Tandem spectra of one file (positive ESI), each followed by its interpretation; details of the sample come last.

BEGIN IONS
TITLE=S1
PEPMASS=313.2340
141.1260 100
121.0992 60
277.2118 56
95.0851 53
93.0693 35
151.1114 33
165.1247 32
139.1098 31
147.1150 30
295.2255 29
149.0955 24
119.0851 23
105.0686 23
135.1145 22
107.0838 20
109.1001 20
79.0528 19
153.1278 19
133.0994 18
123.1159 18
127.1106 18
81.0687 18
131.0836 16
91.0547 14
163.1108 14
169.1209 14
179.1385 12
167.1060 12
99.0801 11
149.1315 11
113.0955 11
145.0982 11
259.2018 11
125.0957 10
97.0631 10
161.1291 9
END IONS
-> Neutral losses: 2 H2O to 277.2118, 3 H2O to 259.2018. Low-mass fragments fit 95.0851 C7H11+, 93.0693 C7H9+, 91.0547 C7H7+. Elutes at 400 s.

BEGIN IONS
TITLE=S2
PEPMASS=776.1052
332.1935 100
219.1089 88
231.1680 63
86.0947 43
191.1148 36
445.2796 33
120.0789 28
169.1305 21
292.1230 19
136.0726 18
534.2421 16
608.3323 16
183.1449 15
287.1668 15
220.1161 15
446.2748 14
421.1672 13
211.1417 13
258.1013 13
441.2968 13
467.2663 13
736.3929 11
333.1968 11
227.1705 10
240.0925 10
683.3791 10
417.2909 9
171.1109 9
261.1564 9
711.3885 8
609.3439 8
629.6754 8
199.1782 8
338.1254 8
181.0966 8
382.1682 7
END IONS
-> Unassigned. Elutes at 317 s.

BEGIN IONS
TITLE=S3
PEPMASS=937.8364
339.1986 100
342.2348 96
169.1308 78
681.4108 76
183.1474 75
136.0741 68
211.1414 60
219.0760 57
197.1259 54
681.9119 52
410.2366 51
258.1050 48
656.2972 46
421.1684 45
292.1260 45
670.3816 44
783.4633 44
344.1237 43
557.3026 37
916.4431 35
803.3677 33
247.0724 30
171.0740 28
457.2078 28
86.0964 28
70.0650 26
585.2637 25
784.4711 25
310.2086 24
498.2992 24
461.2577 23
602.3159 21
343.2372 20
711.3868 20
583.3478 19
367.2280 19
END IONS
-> Low-mass fragments fit 86.0964 C5H12N+, 70.0650 C4H8N+. Elutes at 331 s.

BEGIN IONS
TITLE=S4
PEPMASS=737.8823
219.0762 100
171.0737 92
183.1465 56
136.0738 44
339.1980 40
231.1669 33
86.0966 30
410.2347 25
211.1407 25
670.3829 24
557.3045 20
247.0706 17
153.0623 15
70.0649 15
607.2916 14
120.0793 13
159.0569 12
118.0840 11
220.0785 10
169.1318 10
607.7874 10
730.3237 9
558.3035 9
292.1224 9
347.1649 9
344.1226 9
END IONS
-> Low-mass fragments fit 86.0966 C5H12N+, 70.0649 C4H8N+. Elutes at 333 s.

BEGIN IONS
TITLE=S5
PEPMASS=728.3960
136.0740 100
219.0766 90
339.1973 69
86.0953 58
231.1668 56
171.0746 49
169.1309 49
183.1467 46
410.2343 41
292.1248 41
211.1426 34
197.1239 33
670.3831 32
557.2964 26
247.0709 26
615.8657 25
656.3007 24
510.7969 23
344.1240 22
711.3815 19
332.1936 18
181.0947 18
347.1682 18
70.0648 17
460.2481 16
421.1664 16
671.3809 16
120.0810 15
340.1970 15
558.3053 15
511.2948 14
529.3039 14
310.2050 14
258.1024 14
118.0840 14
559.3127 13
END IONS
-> Low-mass fragments fit 120.0810 C8H10N+, 70.0648 C4H8N+. Elutes at 333 s.

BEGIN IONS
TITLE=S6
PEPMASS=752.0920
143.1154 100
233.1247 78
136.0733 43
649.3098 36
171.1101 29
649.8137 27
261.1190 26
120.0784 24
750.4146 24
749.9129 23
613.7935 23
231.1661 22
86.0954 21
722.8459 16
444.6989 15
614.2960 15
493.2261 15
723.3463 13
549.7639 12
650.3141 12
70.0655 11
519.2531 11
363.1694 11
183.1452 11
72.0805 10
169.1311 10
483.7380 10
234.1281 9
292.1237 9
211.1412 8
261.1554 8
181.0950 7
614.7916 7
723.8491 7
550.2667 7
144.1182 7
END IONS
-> Low-mass fragments fit 86.0954 C5H12N+, 72.0805 C4H10N+, 70.0655 C4H8N+. Elutes at 317 s.

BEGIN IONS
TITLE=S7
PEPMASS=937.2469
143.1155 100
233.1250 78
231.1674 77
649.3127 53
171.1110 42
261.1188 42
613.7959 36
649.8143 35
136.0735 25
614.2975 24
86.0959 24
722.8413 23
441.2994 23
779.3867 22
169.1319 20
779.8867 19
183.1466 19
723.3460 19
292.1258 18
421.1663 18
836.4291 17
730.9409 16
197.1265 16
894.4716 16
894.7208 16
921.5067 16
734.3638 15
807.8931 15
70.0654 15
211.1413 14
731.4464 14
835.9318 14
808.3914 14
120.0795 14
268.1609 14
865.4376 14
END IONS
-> Low-mass fragments fit 86.0959 C5H12N+, 70.0654 C4H8N+. Elutes at 318 s.

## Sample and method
Source given for the study: food metagenome
Instrument: maXis
Method: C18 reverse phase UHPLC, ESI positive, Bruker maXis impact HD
Setting: solid material, frozen
Material: Cheese_cow_semi_hard_or_soft
Extract: ethanol-water (19:1)
Project: GFOP - Food - Beverage - Data set 1
